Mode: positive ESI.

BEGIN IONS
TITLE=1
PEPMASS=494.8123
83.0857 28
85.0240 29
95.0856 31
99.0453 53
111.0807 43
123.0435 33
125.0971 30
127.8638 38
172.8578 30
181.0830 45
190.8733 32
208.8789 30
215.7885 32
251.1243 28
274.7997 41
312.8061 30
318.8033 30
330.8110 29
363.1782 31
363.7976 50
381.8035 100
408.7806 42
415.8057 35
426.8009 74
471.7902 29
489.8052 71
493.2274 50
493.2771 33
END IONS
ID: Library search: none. No formula scored well. Small ions: 125.0971 C8H13O+, 95.0856 C7H11+, 83.0857 C6H11+. It comes off at 590 s.

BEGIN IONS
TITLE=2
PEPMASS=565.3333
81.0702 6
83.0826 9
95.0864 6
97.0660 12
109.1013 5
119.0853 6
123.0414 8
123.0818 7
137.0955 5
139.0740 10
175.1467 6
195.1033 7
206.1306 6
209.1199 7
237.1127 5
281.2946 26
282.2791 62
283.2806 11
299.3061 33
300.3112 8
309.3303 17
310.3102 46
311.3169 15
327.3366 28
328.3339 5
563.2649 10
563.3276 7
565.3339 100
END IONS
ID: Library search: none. No formula scored well. Small ions: 119.0853 C9H11+, 109.1013 C8H13+, 97.0660 C6H9O+, 95.0864 C7H11+, 81.0702 C6H9+. It comes off at 592 s.

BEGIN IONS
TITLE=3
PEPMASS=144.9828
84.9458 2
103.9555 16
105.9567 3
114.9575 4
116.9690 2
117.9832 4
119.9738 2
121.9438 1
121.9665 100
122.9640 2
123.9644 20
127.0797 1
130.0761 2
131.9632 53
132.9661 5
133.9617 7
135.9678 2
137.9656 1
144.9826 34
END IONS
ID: Likely inorganic or metal-containing ion. It comes off at 596 s.

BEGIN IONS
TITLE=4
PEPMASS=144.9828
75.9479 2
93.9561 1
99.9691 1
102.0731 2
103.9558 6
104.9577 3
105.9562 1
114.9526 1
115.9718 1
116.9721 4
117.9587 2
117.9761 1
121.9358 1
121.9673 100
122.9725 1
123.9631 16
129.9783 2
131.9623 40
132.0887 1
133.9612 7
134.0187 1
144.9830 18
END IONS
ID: Likely inorganic or metal-containing ion. It comes off at 597 s.

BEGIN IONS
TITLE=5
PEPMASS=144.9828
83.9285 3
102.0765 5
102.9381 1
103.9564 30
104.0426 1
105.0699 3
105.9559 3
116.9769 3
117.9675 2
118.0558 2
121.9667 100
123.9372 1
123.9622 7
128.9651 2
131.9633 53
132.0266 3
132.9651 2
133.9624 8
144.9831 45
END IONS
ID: Likely inorganic or metal-containing ion. It comes off at 598 s.

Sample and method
Species: Eggerthella lenta
Instrument: maXis
Preparation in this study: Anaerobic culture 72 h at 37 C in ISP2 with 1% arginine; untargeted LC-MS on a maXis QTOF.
Sample metadata: medium: ISP2 with 1% arginine; method: maXis; setting: anaerobic, 37 C; strain: 1356FAA; time: 72 h
Title: UCSF E lenta cultures of 30 isolates
